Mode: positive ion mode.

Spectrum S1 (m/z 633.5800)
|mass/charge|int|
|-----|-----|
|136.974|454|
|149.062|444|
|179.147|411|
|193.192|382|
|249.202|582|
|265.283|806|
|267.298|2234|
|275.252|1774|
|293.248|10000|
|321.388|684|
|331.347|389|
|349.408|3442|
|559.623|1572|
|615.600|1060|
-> Tentative composition C41H77O4+. A better scan would help confirm this. Observed at 3348 s.

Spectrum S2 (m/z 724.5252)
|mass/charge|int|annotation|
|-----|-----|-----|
|266.292|358||
|361.310|3638|C24H41O2+|
|364.277|10000||
|364.949|301||
|583.600|337||
|600.585|229||
|706.586|1274||
-> Tentative composition C41H75NO7P+. A better scan would help confirm this. Confidence 0.81. Observed at 3350 s.

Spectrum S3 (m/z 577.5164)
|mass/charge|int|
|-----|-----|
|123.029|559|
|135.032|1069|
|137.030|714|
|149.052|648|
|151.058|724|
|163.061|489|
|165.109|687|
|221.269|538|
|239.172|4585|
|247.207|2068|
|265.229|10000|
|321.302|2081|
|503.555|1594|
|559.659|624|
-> Composition C37H69O4+; not identified further. A better scan would help confirm this. Much of the strong signal is not assigned to this ion. Observed at 3351 s.

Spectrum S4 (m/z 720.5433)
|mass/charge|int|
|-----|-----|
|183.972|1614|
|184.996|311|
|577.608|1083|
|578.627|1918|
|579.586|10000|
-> Tentative composition C39H77NO8P+. The selected precursor is its M+2 isotope peak. Observed at 3355 s.

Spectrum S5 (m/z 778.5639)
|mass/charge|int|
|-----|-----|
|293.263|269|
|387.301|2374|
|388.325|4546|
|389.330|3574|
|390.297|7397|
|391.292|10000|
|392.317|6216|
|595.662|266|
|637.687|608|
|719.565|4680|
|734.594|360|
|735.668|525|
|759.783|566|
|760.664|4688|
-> Tentative composition C45H79NO7P+. The selected precursor is its M+2 isotope peak. Observed at 3355 s.

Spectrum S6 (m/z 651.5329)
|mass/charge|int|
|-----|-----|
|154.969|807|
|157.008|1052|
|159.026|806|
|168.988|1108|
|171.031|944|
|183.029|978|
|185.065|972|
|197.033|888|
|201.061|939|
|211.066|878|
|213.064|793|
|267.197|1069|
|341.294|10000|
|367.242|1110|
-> Composition C43H71O4+; not identified further. A better scan would help confirm this. Much of the strong signal is not assigned to this ion. Observed at 3368 s.

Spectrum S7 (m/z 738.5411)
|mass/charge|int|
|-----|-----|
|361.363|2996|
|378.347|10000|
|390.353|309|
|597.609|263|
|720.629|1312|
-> Composition C42H77NO7P+; not identified further. A better scan would help confirm this. Observed at 3373 s.

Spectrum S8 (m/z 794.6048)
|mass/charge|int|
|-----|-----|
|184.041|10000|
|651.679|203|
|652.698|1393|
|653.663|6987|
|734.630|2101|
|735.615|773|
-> Tentative composition C46H85NO7P+. A better scan would help confirm this. Much of the strong signal is not assigned to this ion. Observed at 3389 s.

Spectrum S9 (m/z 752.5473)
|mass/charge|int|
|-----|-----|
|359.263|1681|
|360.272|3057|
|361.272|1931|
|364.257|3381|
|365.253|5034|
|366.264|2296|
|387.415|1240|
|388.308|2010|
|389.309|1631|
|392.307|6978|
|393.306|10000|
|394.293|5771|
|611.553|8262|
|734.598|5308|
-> Tentative composition C43H77NO7P+. The selected precursor is its M+2 isotope peak. Observed at 3390 s.

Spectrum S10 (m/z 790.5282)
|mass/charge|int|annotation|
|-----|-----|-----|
|120.966|1329||
|164.009|4243|C2H8NNaO4P+|
|184.074|2083||
|185.077|514||
|186.078|474||
|341.305|571|C21H41O3+|
|463.223|392||
|605.552|2427||
|627.535|2013||
|649.518|10000||
|650.523|1056||
|667.528|357||
|747.494|3252|C41H73NaO8P+ (C2H5N lost)|
|790.535|1497|C43H78NNaO8P+ precursor|
-> Tentatively the lipid PE 38:4 (C43H78NO8P, [M+Na]+). Confidence 0.52. Observed at 3397 s.

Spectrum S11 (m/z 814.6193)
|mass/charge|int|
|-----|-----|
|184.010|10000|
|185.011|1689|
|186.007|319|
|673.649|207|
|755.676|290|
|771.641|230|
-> Tentative composition C46H87NO8P+. The selected precursor is its M+2 isotope peak. Observed at 3398 s.

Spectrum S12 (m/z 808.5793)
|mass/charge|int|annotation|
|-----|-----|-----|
|146.982|5723|C2H5NaO4P+|
|184.074|6333||
|603.536|3008||
|625.518|10000||
|626.522|356||
|653.545|205||
|749.510|6304|C41H75NaO8P+ (C3H9N lost)|
|750.519|256||
|808.584|3999|C44H84NNaO8P+ precursor|
-> Tentatively the lipid PC 36:2 (C44H84NO8P, [M+Na]+). A better scan would help confirm this. Confidence 0.63. Observed at 3400 s.

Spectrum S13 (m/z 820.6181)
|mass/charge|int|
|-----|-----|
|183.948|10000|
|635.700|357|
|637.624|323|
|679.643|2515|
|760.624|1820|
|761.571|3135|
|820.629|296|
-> Tentative composition C48H87NO7P+. A better scan would help confirm this. Much of the strong signal is not assigned to this ion. Observed at 3407 s.

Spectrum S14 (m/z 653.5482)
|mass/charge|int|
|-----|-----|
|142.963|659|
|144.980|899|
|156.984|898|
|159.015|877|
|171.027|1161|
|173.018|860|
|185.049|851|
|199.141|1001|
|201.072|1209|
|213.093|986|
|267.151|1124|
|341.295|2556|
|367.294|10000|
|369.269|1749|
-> Composition C43H73O4+; not identified further. A better scan would help confirm this. Much of the strong signal is not assigned to this ion. Observed at 3414 s.

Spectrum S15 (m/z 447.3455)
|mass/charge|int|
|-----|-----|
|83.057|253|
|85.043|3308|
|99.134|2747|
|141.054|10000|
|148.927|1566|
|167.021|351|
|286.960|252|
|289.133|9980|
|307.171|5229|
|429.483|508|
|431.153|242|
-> Tentative composition C28H47O4+. A better scan would help confirm this. Much of the strong signal is not assigned to this ion. Observed at 3415 s.

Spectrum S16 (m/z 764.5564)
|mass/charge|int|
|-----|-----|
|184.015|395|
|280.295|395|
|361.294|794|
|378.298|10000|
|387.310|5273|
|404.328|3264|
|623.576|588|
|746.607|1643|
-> Composition C44H79NO7P+; not identified further. A better scan would help confirm this. Observed at 3419 s.

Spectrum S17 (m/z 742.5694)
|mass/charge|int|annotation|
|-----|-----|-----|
|146.982|9263|C2H5NaO4P+|
|184.074|1832||
|239.238|356||
|537.525|7656|C35H69O3+|
|559.507|2378||
|683.500|10000|C37H73NaO7P+ (C3H9N lost)|
|742.573|850|C40H82NNaO7P+ precursor|
-> Tentative composition C40H82NNaO7P+. Confidence 0.71. Observed at 3420 s.

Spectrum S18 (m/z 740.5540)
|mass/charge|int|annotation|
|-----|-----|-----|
|146.982|3965|C2H5NaO4P+|
|279.269|1187|C19H35O+|
|361.274|252||
|362.278|481||
|363.282|315||
|535.509|1917||
|557.492|1005||
|599.553|329||
|681.484|10000|C37H71NaO7P+ (C3H9N lost)|
|740.558|3098|C40H80NNaO7P+ precursor|
-> Ion C40H80NNaO7P+, likely [M+Na]+ of C40H80NO7P; structure open. Confidence 0.86. Observed at 3425 s.

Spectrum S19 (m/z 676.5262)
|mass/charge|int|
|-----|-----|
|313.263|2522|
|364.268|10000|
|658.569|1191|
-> Composition C37H75NO7P+; not identified further. A better scan would help confirm this. Observed at 3432 s.

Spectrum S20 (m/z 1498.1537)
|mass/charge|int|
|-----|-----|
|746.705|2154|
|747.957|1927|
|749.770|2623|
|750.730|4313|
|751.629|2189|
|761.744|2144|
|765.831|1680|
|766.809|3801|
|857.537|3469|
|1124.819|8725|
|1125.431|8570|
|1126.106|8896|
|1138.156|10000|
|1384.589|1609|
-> Tentative composition C82H164NO17P2+. The selected precursor is its M+1 isotope peak. Observed at 3442 s.

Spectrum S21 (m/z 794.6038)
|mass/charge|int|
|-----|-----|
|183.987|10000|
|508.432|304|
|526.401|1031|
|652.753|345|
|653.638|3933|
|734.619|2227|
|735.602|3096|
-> Tentative composition C46H85NO7P+. Observed at 3452 s.

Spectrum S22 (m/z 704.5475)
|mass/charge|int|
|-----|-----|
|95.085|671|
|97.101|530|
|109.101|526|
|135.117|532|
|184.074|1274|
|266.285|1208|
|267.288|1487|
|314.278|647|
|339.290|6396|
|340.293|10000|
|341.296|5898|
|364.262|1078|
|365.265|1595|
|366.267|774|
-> Tentative composition C39H77NO7P+. The selected precursor is its M+2 isotope peak. Confidence 0.73. Observed at 3453 s.

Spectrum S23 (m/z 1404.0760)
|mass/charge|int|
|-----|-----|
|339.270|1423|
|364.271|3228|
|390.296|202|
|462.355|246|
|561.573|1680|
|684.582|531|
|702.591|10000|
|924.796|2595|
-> Tentative composition C78H153N2O14P2+. This ion alone may not settle the call. Much of the strong signal is not assigned to this ion. Observed at 3455 s.

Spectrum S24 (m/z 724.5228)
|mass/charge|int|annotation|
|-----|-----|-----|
|95.085|2017|C7H11+|
|97.065|1469|C6H9O+|
|109.101|1541|C8H13+|
|120.966|10000||
|121.101|1957|C9H13+|
|135.117|1898|C10H15+|
|145.998|1349|C2H6NNaO3P+|
|164.009|8506|C2H8NNaO4P+|
|176.993|1375|C3H7NaO5P+|
|279.269|5776|C19H35O+|
|417.238|1383||
|441.239|3333|C21H39NaO6P+|
|583.507|1097|C37H68NaO3+|
|681.484|1649|C37H71NaO7P+ (C2H5N lost)|
-> Composition C39H76NNaO7P+; not identified further. Confidence 0.95. Observed at 3456 s.

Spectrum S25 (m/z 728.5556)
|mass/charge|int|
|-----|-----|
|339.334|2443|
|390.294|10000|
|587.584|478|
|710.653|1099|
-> Tentatively the lipid PE 36:1 (C41H80NO8P, [M+H-H2O]+). A better scan would help confirm this. Confidence 0.64. Observed at 3462 s.

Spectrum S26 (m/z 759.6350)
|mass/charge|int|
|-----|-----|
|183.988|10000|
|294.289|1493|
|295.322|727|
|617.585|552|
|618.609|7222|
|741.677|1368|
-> Tentative composition C43H88N2O6P+. Observed at 3463 s.

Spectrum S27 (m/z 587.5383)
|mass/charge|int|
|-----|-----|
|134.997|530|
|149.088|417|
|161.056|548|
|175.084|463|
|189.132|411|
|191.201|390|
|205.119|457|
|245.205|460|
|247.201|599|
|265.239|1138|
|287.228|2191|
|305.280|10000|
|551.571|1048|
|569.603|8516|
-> Tentative composition C39H71O3+. A better scan would help confirm this. Much of the strong signal is not assigned to this ion. Observed at 3474 s.

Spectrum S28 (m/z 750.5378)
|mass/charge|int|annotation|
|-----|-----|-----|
|120.966|1986||
|145.998|659|C2H6NNaO3P+|
|164.009|5884|C2H8NNaO4P+|
|184.074|3943||
|185.077|1707||
|186.078|1500||
|305.284|846|C21H37O+|
|387.290|502|C25H39O3+|
|412.259|701||
|441.239|1582||
|587.541|2661||
|609.522|2496|C39H70NaO3+|
|707.500|10000|C39H73NaO7P+ (C2H5N lost)|
|750.541|3218|C41H78NNaO7P+ precursor|
-> Tentative composition C41H78NNaO7P+. A better scan would help confirm this. Confidence 0.82. Observed at 3475 s.

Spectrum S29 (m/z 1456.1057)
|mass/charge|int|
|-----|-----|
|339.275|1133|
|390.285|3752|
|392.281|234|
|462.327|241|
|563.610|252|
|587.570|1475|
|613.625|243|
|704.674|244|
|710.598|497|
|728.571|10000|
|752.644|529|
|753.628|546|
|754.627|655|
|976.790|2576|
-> Tentative composition C82H157N2O14P2+. This ion alone may not settle the call. Much of the strong signal is not assigned to this ion. Observed at 3477 s.

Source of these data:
Organism or sample type: Homo sapiens
Mass spectrometer: LTQ Orbitrap Velos
Treatment: mock infection
Material: Calu-3 2B4 cells
Method: lipidomics, positive mode
Time: 0 hours
Dataset: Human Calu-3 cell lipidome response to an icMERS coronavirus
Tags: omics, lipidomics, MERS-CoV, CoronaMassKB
